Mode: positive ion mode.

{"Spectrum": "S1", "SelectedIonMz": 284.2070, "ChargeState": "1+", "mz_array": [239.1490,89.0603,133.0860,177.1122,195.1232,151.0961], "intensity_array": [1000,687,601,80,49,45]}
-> [M+NH4]+ of C12H26O6; best candidate, uncertain: 3,6,9,12,15-Pentaoxaheptadecan-1-ol, CCOCCOCCOCCOCCOCCO. Confidence 0.54. Observed at 143 s.
Peaks:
  89.0603 C4H9O2+ (loss of C8H21NO4)
  133.0860 C6H13O3+ (loss of C6H17NO3)
  151.0961 C6H15O4+ (loss of C6H15NO2)
  195.1232 C8H19O5+ (loss of C4H11NO)
  239.1490 C10H23O6+ (loss of C2H7N)
Candidates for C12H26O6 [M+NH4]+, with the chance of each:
  3,6,9,12,15-Pentaoxaheptadecan-1-ol, CCOCCOCCOCCOCCOCCO, p=54%
  not listed, p=46%

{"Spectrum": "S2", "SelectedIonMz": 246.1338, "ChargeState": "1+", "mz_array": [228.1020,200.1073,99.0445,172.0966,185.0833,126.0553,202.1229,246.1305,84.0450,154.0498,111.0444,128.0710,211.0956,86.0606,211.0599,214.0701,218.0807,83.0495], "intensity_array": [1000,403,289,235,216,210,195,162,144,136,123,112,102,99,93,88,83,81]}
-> Best ion formula, uncertain: C11H20NO5+. A better scan would help confirm this. Observed at 157 s.

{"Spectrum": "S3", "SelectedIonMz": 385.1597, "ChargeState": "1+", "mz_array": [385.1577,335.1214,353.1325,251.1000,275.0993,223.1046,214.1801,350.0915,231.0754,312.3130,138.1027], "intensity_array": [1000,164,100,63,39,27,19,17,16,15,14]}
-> Likely formula C15H26N2O8 ([M+Na]+, ion C15H26N2NaO8+). This ion alone may not settle the call. Confidence 0.84. Observed at 132 s.
Peaks:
  214.1801 C12H24NO2+ (loss of C3H2NNaO6)
  231.0754 C9H13NO6+•
  251.1000 C10H16N2NaO4+ (loss of C5H10O4)
  353.1325 C14H22N2NaO7+ (loss of CH4O)
  385.1577 C15H26N2NaO8+ (precursor)

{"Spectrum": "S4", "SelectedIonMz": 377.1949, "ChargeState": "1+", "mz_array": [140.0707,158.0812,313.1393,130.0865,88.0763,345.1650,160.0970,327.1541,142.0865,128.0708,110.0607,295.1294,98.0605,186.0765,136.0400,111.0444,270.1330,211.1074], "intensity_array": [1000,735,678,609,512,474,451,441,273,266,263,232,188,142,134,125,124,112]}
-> Low-mass fragments fit 110.0607 C6H8NO+, 88.0763 C4H10NO+. Observed at 105 s.

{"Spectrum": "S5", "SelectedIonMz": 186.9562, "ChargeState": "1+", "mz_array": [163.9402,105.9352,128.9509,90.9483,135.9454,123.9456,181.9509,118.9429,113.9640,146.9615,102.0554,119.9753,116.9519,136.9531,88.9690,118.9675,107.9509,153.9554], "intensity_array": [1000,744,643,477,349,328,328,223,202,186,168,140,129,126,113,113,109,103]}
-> Likely inorganic or metal-containing ion. Confidence 0.80. Observed at 113 s.

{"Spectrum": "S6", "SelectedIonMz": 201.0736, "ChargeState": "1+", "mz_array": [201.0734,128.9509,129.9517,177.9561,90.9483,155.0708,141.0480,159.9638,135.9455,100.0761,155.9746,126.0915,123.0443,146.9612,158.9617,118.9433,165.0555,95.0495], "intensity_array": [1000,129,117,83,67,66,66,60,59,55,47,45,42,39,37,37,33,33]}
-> Likely inorganic or metal-containing ion. A better scan would help confirm this. Confidence 0.78. Observed at 83 s.

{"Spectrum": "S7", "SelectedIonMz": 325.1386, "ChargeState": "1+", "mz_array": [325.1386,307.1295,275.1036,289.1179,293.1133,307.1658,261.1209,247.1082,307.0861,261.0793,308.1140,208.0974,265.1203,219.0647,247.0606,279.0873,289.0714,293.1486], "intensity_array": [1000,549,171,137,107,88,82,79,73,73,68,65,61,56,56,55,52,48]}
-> Best ion formula, uncertain: C15H21N2O6+. Confidence 0.54. Observed at 156 s.
Peaks:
  208.0974 C11H14NO3+ (loss of C4H7NO3)
  219.0647 C12H11O4+ (loss of C3H10N2O2)
  247.0606 C13H11O5+ (loss of C2H10N2O)
  247.1082 C13H15N2O3+ (loss of C2H6O3)
  265.1203 C13H17N2O4+ (loss of C2H4O2)
  275.1036 C14H15N2O4+ (loss of CH6O2)
  279.0873 C14H15O6+ (loss of CH6N2)
  289.1179 C15H17N2O4+ (loss of 2 H2O)
  293.1133 C14H17N2O5+ (loss of CH4O)
  307.1295 C15H19N2O5+ (loss of H2O)
  308.1140 C15H18NO6+ (loss of NH3)
  325.1386 C15H21N2O6+ (precursor)
Candidates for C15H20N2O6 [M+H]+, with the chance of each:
  Quinoxalinedione + 2Methyl +, Cc1cc2[nH]c(=O)c(=O)n(CC(O)C(O)C(O)CO)c2cc1C, p=13%
  not listed, p=87%

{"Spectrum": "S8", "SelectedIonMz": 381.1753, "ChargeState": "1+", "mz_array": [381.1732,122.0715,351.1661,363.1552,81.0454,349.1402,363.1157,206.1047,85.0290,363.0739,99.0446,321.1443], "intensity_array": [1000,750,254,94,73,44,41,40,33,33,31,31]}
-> Neutral losses: CH2O to 351.1661. Low-mass fragments fit 122.0715 C6H8N3+, 81.0454 C4H5N2+. Observed at 155 s.

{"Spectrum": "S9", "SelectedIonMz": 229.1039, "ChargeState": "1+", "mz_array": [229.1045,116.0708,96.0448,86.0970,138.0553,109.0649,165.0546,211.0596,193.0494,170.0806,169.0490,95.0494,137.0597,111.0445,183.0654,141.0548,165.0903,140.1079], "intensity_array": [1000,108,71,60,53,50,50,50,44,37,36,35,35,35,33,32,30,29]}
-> No annotation. Observed at 103 s.

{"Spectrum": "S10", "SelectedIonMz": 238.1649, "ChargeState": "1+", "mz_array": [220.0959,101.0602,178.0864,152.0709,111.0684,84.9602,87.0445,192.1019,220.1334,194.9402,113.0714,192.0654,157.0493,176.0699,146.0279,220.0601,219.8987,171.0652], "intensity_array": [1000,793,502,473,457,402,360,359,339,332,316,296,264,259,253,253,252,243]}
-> Low-mass fragments fit 113.0714 C5H9N2O+. Observed at 62 s.

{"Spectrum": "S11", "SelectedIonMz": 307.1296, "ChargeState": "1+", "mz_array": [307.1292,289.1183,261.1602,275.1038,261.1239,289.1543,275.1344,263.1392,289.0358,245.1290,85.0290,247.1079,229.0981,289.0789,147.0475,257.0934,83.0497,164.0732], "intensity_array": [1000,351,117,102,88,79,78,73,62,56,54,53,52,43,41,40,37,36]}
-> Best ion formula, uncertain: C15H19N2O5+. Confidence 0.90. Observed at 155 s.
Peaks:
  83.0497 C5H7O+
  85.0290 C4H5O2+
  229.0981 C13H13N2O2+ (loss of C2H6O3)
  245.1290 C14H17N2O2+ (loss of CH2O3)
  247.1079 C13H15N2O3+ (loss of C2H4O2)
  257.0934 C14H13N2O3+ (loss of CH6O2)
  261.1239 C14H17N2O3+ (loss of CH2O2)
  263.1392 C14H19N2O3+ (loss of CO2)
  275.1038 C14H15N2O4+ (loss of CH4O)
  289.1183 C15H17N2O4+ (loss of H2O)
  307.1292 C15H19N2O5+ (precursor)

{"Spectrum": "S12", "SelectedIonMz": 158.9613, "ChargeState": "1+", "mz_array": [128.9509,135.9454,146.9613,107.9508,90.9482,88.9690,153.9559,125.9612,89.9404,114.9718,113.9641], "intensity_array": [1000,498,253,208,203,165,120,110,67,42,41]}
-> Likely inorganic or metal-containing ion. Confidence 0.80. Observed at 94 s.

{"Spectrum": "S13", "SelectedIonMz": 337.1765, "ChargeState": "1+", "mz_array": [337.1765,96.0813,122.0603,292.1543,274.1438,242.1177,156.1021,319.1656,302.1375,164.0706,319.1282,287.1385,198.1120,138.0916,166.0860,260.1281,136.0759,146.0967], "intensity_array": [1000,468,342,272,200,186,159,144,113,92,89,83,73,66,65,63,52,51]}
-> Best ion formula, uncertain: C17H25N2O5+. Confidence 0.79. Observed at 144 s.
Peaks:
  96.0813 C6H10N+
  122.0603 C7H8NO+
  136.0759 C8H10NO+
  138.0916 C8H12NO+ (loss of C9H13NO4)
  146.0967 C10H12N+ (loss of C7H13NO5)
  156.1021 C8H14NO2+ (loss of C9H11NO3)
  164.0706 C9H10NO2+ (loss of C8H15NO3)
  166.0860 C9H12NO2+ (loss of C8H13NO3)
  198.1120 C10H16NO3+ (loss of C7H9NO2)
  242.1177 C15H16NO2+ (loss of C2H9NO3)
  260.1281 C15H18NO3+ (loss of C2H7NO2)
  274.1438 C16H20NO3+ (loss of CH5NO2)
  287.1385 C16H19N2O3+ (loss of CH6O2)
  292.1543 C16H22NO4+ (loss of CH3NO)
  319.1656 C17H23N2O4+ (loss of H2O)
  337.1765 C17H25N2O5+ (precursor)

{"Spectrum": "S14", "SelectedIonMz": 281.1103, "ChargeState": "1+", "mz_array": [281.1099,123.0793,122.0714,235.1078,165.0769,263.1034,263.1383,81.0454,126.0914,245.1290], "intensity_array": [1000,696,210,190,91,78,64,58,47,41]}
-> Low-mass fragments fit 81.0454 C4H5N2+. Tentative formulas, best first: C11H18N2NaO5+, score 0.09. Observed at 64 s.

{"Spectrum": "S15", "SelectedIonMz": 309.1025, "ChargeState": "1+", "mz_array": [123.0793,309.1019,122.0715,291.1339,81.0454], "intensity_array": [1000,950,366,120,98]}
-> Best ion formula, uncertain: C13H17N4O3S+. Confidence 0.66. Observed at 147 s.
Peaks:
  81.0454 C4H5N2+
  122.0715 C6H8N3+ (loss of C7H9NO3S)
  123.0793 C6H9N3+•
  309.1019 C13H17N4O3S+ (precursor)
Candidates, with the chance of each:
  cycotiamine, CC(=C1CCOC(=O)S1)N(C=O)Cc1cnc(C)nc1N as [M+H]+, p=30%
  Cc1ncc(C[n+]2csc(CCOC(=O)O)c2C)c(N)n1 as [M]+ (in silico), p=6%
  not listed, p=64%

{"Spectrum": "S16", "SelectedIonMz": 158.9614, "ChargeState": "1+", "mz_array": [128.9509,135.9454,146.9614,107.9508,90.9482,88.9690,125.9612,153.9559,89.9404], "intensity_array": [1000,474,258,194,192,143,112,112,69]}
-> Likely inorganic or metal-containing ion. Confidence 0.80. Observed at 130 s.

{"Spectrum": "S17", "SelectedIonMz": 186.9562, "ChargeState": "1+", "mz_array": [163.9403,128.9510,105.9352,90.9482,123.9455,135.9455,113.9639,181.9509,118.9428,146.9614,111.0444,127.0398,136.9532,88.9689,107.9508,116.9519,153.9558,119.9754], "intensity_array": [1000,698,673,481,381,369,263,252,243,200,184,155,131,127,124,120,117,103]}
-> Likely inorganic or metal-containing ion. Confidence 0.80. Observed at 69 s.

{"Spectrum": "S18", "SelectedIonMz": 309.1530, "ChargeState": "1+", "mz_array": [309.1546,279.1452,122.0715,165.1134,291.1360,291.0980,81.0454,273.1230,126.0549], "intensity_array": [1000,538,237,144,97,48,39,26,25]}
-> Low-mass fragments fit 122.0715 C6H8N3+, 81.0454 C4H5N2+. Observed at 79 s.

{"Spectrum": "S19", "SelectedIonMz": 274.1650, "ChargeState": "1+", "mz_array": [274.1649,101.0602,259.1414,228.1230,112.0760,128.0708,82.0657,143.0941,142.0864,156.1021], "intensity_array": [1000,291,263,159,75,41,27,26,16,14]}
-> Neutral losses: C2H6O to 228.1230. Tentative formulas, best first: C13H24NO5+, score 0.89. If right, neutral C13H23NO5, [M+H]+. If C13H24NO5+: main product ions: 228.1230 C11H18NO4+, 156.1021 C8H14NO2+, 142.0864 C7H12NO2+, 128.0708 C6H10NO2+, 112.0760 C6H10NO+, 101.0602 C5H9O2+, 82.0657 C5H8N+. Observed at 89 s.

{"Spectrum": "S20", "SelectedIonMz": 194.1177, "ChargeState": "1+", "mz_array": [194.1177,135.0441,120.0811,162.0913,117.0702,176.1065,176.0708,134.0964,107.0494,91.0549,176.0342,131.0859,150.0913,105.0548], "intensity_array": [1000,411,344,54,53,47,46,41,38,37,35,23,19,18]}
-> Likely formula C11H15NO2 ([M+H]+, ion C11H16NO2+). Confidence 0.83. Observed at 149 s.
Peaks:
  91.0549 C7H7+ (loss of C4H9NO2)
  107.0494 C7H7O+ (loss of C4H9NO)
  117.0702 C9H9+ (loss of C2H7NO2)
  120.0811 C8H10N+ (loss of C3H6O2)
  131.0859 C10H11+ (loss of CH5NO2)
  134.0964 C9H12N+ (loss of C2H4O2)
  135.0441 C8H7O2+ (loss of C3H9N)
  150.0913 C9H12NO+ (loss of C2H4O)
  162.0913 C10H12NO+ (loss of CH4O)
  194.1177 C11H16NO2+ (precursor)

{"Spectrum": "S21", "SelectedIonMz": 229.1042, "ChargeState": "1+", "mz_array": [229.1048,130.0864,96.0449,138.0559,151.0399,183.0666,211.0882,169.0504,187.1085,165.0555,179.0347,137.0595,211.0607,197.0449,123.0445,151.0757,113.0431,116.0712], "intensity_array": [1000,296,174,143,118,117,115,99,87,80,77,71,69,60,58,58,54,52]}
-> Unknown. Observed at 132 s.

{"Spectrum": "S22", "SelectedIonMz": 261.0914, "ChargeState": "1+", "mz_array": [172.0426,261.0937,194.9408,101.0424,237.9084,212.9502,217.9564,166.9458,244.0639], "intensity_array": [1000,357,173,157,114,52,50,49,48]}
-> Likely formula C10H16N2O4S ([M+H]+, ion C10H17N2O4S+). Class: Carboxylic acids and derivatives. Confidence 0.88. Observed at 67 s.
Peaks:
  101.0424 C5H9S+ (loss of C5H8N2O4)
  172.0426 C7H10NO2S+ (loss of C3H7NO2)
  244.0639 C10H14NO4S+ (loss of NH3)
  261.0937 C10H17N2O4S+ (precursor)

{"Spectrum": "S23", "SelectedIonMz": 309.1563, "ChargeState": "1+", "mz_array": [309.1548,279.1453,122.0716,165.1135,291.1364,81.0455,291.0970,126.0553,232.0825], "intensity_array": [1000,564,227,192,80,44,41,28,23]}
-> Low-mass fragments fit 81.0455 C4H5N2+. Tentative formulas, best first: C14H21N4O4+, score 0.15. Observed at 79 s.

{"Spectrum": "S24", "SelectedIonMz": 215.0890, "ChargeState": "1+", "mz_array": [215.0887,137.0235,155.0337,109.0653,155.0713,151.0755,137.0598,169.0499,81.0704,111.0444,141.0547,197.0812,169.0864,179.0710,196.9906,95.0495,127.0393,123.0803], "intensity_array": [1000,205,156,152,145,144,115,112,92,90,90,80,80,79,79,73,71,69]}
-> Not annotated. Observed at 146 s.

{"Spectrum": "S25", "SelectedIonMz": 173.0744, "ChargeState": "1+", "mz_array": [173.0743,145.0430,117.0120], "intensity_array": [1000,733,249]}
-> Likely formula C7H12N2OS ([M+H]+, ion C7H13N2OS+). Confidence 0.90. Observed at 91 s.
Peaks:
  117.0120 C3H5N2OS+ (loss of C4H8)
  145.0430 C5H9N2OS+ (loss of C2H4)
  173.0743 C7H13N2OS+ (precursor)
Candidates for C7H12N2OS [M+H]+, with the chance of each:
  3-ethyl-2-ethylimino-1,3-thiazolidin-4-one, CCN=C1SCC(=O)N1CC, p=13%
  1,3-diethyl-2-sulfanylideneimidazolidin-4-one, CCN1CC(=O)N(CC)C1=S, p=9%
  not listed, p=78%

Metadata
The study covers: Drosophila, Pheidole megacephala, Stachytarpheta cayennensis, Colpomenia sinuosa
Acquired on: Q Exactive
Method: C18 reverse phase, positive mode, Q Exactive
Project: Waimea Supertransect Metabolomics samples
